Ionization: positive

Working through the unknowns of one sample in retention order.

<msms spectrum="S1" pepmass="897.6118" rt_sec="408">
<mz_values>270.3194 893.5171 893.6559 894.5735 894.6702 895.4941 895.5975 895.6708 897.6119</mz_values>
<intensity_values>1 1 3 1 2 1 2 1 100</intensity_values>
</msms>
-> Best ion formula, uncertain: C44H90NaO16+. This ion alone may not settle the call.

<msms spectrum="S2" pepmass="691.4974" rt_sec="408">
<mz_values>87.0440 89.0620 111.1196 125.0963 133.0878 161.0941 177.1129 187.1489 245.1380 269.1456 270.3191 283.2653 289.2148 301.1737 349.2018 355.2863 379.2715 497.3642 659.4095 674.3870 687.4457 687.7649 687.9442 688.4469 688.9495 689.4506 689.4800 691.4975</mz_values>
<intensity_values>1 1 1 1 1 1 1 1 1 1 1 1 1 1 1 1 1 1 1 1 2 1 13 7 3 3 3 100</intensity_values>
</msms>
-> Fragments with one fitting formula: 125.0963 C8H13O+, 87.0440 C4H7O2+.

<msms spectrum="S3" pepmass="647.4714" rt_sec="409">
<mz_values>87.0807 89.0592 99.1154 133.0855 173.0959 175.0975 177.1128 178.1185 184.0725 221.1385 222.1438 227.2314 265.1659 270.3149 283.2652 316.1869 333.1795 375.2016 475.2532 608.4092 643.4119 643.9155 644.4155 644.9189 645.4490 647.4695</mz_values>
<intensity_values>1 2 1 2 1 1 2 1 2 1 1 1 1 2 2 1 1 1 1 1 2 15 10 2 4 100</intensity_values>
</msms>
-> Fragments with one fitting formula: 89.0592 C4H9O2+, 87.0807 C5H11O+.

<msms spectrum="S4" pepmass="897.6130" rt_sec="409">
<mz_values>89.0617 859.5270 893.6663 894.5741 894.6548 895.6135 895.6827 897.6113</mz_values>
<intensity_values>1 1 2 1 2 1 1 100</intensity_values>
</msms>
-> Best ion formula, uncertain: C44H90NaO16+. This ion alone may not settle the call.

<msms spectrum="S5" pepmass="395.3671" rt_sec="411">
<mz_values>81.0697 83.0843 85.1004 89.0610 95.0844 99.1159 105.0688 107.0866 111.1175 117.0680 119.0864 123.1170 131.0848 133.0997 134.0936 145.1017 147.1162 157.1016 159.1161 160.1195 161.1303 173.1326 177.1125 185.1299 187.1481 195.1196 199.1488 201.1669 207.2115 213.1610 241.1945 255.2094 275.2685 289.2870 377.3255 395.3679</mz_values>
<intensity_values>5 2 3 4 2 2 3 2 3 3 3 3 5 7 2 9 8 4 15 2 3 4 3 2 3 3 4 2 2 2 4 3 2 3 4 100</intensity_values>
<ion>"C6H9+" "" "C6H13+" "" "" "C7H15+" "C8H9+" "" "C8H15+" "" "" "C9H15+" "C10H11+" "" "" "C11H13+" "C11H15+" "C12H13+" "C12H15+" "" "" "C13H17+" "" "" "C14H19+" "" "C15H19+" "" "" "" "C18H25+" "C19H27+" "" "" "" "precursor"</ion>
</msms>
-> Best ion formula, uncertain: C29H47+. Class: Steroids and steroid derivatives. Confidence 0.88.
Ranked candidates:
Ikshusterol, CCC(CCC(C)C1CCC2C3C(O)C=C4CC(O)CCC4(C)C3CCC12C)C(C)C as [M+H-2H2O]+ (0.19)
Stigmast-4-ene-3,6-diol, CCC(CCC(C)C1CCC2C3CC(O)C4=CC(O)CCC4(C)C3CCC12C)C(C)C as [M+H-2H2O]+ (0.04)
CCC(CCC(C)C1CCC2C3C=CC4=CC=CCC4(C)C3CCC12C)C(C)C as [M+H]+ (0.04)
something else (0.73)

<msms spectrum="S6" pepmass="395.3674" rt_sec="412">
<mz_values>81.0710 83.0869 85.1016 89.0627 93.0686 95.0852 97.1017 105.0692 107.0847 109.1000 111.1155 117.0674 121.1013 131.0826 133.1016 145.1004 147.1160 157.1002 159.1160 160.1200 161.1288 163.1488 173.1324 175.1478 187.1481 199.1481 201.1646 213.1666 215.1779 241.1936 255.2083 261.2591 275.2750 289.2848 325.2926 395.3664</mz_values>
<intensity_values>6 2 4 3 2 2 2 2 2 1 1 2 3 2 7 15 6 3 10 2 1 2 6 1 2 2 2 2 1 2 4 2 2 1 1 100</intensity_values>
<ion>"" "" "C6H13+" "" "" "C7H11+" "C7H13+" "C8H9+" "C8H11+" "" "" "" "C9H13+" "" "C10H13+" "C11H13+" "C11H15+" "C12H13+" "C12H15+" "" "" "C12H19+" "C13H17+" "C13H19+" "C14H19+" "C15H19+" "" "" "" "" "" "" "" "" "" "precursor"</ion>
</msms>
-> Best ion formula, uncertain: C29H47+. Confidence 0.88.
Ranked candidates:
Ikshusterol, CCC(CCC(C)C1CCC2C3C(O)C=C4CC(O)CCC4(C)C3CCC12C)C(C)C as [M+H-2H2O]+ (0.19)
Stigmast-4-ene-3,6-diol, CCC(CCC(C)C1CCC2C3CC(O)C4=CC(O)CCC4(C)C3CCC12C)C(C)C as [M+H-2H2O]+ (0.04)
CCC(CCC(C)C1CCC2C3C=CC4=CC=CCC4(C)C3CCC12C)C(C)C as [M+H]+ (0.04)
something else (0.73)

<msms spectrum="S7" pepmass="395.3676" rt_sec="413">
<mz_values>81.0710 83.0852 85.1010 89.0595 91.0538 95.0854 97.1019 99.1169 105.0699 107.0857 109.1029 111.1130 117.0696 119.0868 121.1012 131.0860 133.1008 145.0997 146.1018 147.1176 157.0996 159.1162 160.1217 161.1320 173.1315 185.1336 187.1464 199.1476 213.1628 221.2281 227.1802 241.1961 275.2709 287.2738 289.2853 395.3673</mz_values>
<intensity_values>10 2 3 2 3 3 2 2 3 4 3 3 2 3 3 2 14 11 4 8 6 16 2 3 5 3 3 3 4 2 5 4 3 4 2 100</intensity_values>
<ion>"" "C6H11+" "C6H13+" "" "C7H7+" "C7H11+" "C7H13+" "C7H15+" "C8H9+" "C8H11+" "" "" "C9H9+" "" "C9H13+" "C10H11+" "C10H13+" "" "" "C11H15+" "" "C12H15+" "" "C12H17+" "C13H17+" "" "" "C15H19+" "C16H21+" "" "C17H23+" "" "" "C21H35+" "" "precursor"</ion>
</msms>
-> Best ion formula, uncertain: C29H47+. Confidence 0.88.
Ranked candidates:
Ikshusterol, CCC(CCC(C)C1CCC2C3C(O)C=C4CC(O)CCC4(C)C3CCC12C)C(C)C as [M+H-2H2O]+ (0.19)
Stigmast-4-ene-3,6-diol, CCC(CCC(C)C1CCC2C3CC(O)C4=CC(O)CCC4(C)C3CCC12C)C(C)C as [M+H-2H2O]+ (0.04)
CCC(CCC(C)C1CCC2C3C=CC4=CC=CCC4(C)C3CCC12C)C(C)C as [M+H]+ (0.04)
something else (0.73)

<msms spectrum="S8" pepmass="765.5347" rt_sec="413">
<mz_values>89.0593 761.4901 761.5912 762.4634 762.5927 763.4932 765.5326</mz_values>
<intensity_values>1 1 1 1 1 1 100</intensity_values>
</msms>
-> Best ion formula, uncertain: C38H78NaO13+. This ion alone may not settle the call.

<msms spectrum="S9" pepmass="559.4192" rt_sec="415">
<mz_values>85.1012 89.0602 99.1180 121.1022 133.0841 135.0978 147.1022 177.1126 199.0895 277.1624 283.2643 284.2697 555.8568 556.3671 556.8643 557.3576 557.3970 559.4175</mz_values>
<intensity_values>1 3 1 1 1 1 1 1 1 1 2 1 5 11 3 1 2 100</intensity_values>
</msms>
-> Fragments with one fitting formula: 89.0602 C4H9O2+, 85.1012 C6H13+.

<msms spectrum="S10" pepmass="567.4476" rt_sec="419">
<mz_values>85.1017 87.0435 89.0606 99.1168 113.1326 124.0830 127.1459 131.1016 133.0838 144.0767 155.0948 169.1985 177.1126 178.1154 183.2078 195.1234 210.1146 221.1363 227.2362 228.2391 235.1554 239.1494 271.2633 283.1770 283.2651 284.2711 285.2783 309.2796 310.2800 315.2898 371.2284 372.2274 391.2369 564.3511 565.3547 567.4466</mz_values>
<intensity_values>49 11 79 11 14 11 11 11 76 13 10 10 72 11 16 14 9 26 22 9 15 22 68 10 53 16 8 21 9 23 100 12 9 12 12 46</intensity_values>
<ion>"C6H13+" "C4H7O2+" "C4H9O2+" "C7H15+" "C8H17+" "" "" "" "" "" "" "" "C8H17O4+" "" "" "C8H19O5+" "" "" "C15H31O+" "" "" "C10H23O6+" "C17H35O2+" "" "" "" "C18H37O2+" "C20H37O2+" "" "C19H39O3+" "C16H35O9+" "" "" "" "" "precursor"</ion>
</msms>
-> Likely formula C30H62O9 ([M+H]+, ion C30H63O9+). Confidence 0.88.
Ranked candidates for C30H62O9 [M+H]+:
CCCCCCCCCCCCCCOCCOCCOCCOCCOCCOCCOCCOCCO (0.43)
something else (0.57)

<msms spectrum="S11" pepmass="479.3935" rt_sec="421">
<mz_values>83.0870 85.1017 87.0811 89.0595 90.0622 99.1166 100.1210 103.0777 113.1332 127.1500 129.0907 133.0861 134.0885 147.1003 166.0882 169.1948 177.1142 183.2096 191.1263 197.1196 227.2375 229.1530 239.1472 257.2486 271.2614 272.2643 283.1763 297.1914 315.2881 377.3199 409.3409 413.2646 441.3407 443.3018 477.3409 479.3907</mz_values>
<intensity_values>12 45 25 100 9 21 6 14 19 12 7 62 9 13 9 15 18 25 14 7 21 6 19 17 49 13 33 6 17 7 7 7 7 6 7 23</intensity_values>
<ion>"" "C6H13+" "C5H11O+" "" "" "C7H15+" "" "" "C8H17+" "" "C7H13O2+" "" "" "" "" "C12H25+" "" "C13H27+" "" "" "C15H31O+" "" "" "" "" "" "" "C13H29O7+" "C19H39O3+" "" "" "" "" "" "" "precursor"</ion>
</msms>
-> Likely formula C26H54O7 ([M+H]+, ion C26H55O7+). A better scan would help confirm this. Confidence 0.74.
Ranked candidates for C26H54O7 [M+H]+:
3,6,9,12,15,18-Hexaoxadotriacontan-1-ol, CCCCCCCCCCCCCCOCCOCCOCCOCCOCCOCCO (0.28)
CCCCCCCCCCOCCOCCOCCOCCOCCOCCCCCCO (0.03)
something else (0.69)

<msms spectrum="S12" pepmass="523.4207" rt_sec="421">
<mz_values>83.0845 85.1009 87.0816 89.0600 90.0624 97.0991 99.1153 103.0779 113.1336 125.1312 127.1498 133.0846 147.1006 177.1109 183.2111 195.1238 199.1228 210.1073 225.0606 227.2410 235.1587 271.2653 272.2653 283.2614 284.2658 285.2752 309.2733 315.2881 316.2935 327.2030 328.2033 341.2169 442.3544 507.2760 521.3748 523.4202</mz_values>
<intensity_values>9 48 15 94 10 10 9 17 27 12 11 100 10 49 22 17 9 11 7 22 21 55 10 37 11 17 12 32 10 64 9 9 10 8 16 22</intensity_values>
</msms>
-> Best ion formula, uncertain: C28H59O8+. A better scan would help confirm this.

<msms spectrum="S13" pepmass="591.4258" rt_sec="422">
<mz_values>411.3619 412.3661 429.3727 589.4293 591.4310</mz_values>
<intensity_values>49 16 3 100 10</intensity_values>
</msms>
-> Likely formula C35H58O7 ([M+H]+, ion C35H59O7+). Much of the strong signal is not assigned to this ion.

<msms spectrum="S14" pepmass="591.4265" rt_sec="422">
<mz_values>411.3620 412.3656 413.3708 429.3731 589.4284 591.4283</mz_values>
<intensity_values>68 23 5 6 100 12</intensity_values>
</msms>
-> Likely formula C35H58O7 ([M+H]+, ion C35H59O7+). Much of the strong signal is not assigned to this ion.

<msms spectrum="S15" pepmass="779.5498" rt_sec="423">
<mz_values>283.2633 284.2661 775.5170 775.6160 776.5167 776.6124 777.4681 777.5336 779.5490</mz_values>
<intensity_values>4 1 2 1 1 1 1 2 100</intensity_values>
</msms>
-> Best ion formula, uncertain: C39H80NaO13+. This ion alone may not settle the call.

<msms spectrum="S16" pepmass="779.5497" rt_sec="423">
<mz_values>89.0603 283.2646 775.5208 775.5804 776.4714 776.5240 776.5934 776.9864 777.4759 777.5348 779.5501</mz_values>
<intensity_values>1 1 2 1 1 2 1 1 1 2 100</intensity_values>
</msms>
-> Best ion formula, uncertain: C39H80NaO13+. This ion alone may not settle the call.
